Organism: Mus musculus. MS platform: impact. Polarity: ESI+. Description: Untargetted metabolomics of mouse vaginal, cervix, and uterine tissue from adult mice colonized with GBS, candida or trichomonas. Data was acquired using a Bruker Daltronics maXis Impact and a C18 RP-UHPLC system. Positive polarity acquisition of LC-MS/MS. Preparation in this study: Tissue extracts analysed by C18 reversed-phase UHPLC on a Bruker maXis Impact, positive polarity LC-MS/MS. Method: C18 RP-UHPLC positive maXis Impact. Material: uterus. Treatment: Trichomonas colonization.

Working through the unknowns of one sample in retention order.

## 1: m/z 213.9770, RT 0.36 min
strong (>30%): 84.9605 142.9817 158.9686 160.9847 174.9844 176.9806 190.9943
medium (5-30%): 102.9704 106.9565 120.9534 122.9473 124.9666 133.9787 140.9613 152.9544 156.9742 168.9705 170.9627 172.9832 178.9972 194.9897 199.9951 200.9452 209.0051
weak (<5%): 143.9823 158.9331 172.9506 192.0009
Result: Reads as inorganic or metal-containing ion.

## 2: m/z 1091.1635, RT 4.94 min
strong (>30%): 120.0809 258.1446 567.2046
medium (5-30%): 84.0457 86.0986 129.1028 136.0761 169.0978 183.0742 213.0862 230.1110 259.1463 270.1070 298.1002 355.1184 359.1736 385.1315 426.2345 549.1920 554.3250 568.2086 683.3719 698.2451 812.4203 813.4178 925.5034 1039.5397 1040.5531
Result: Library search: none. Formula: undetermined. Low-mass fragments fit 136.0761 C8H10NO+, 129.1028 C6H13N2O+, 120.0809 C8H10N+.

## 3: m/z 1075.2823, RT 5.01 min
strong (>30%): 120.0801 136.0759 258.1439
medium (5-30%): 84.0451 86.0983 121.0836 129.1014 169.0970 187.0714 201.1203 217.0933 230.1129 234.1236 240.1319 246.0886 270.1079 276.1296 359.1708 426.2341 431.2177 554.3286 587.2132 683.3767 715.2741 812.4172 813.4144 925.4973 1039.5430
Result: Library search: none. Formula: undetermined. Low-mass fragments fit 136.0759 C8H10NO+, 120.0801 C8H10N+, 84.0451 C4H6NO+.

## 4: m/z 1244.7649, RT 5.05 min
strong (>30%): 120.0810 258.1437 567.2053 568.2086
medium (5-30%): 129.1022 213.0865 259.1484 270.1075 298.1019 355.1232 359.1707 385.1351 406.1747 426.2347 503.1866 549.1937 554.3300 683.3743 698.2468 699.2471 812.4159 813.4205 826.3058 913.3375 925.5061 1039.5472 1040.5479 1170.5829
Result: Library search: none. Formula: undetermined. Low-mass fragments fit 120.0810 C8H10N+.

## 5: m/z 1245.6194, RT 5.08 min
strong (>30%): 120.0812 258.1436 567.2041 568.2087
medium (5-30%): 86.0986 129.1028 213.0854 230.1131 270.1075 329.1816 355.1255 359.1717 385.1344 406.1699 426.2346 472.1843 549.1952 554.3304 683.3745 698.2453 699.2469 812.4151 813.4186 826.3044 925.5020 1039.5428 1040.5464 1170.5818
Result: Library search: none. Formula: undetermined. Low-mass fragments fit 129.1028 C6H13N2O+, 120.0812 C8H10N+.

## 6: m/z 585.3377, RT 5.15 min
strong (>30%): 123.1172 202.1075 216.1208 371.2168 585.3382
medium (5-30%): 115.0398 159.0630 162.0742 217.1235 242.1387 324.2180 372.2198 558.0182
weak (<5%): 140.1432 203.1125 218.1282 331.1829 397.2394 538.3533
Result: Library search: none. Formula: undetermined. Low-mass fragments fit 123.1172 C9H15+, 115.0398 C5H7O3+.

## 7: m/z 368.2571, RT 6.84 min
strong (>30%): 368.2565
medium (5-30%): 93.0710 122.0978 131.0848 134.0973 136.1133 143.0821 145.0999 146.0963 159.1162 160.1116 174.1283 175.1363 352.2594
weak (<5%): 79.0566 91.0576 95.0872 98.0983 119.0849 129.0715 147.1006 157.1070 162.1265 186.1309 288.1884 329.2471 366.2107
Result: Best ion formula, uncertain: C24H34NO2+.

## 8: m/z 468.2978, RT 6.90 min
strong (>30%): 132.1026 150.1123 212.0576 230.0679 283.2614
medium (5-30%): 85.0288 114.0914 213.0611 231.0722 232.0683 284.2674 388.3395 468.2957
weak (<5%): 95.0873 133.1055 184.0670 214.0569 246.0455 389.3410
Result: Best ion formula, uncertain: C22H46NO7S+. Another ion of the same compound would help confirm this.

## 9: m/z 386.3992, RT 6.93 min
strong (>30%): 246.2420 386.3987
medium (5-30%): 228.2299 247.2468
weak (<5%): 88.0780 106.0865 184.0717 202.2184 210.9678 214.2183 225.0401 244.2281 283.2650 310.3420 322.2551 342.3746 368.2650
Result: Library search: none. Ranked ion formulas (unconfirmed): C24H52NO2+ (36% of fragment height). If right, neutral C24H51NO2, [M+H]+. If C24H52NO2+: peaks explained: 342.3746 C22H48NO+, 246.2420 C14H32NO2+, 244.2281 C14H30NO2+, 106.0865 C4H12NO2+.

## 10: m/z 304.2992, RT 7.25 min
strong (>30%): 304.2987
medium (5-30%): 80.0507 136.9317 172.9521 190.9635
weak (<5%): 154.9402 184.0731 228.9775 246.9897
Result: Best ion formula, uncertain: C21H38N+.

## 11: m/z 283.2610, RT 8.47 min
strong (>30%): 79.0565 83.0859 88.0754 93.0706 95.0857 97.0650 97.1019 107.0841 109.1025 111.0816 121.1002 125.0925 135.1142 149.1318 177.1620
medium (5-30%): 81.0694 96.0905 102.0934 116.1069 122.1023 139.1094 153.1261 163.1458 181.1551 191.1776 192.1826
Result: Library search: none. Formula: undetermined. Low-mass fragments fit 83.0859 C6H11+, 81.0694 C6H9+.

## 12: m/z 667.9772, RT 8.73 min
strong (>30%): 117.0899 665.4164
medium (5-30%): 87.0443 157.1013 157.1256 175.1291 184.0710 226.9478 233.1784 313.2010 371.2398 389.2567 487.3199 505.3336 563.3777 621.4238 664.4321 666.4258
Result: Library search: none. Formula: undetermined. Low-mass fragments fit 157.1013 C12H13+, 87.0443 C4H7O2+.

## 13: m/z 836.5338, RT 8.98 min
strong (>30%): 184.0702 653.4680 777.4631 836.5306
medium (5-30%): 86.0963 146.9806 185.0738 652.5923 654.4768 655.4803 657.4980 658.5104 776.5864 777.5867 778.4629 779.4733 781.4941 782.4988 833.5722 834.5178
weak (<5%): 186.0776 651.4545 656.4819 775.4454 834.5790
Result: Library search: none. Formula: undetermined. Losses from the precursor: C3H9N to 777.4631. Low-mass fragments fit 86.0963 C5H12N+.

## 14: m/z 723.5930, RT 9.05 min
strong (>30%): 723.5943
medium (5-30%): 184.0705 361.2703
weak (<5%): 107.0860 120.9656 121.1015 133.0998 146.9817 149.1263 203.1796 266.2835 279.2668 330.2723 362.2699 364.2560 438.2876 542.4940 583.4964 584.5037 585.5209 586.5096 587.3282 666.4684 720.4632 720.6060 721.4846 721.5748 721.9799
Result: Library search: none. Formula: undetermined. Low-mass fragments fit 121.1015 C9H13+, 107.0860 C8H11+.

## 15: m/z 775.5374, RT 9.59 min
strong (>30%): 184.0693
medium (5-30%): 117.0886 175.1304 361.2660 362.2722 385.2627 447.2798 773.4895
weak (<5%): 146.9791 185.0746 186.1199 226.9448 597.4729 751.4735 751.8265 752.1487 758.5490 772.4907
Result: Best ion formula, uncertain: C44H76N2O7P+.
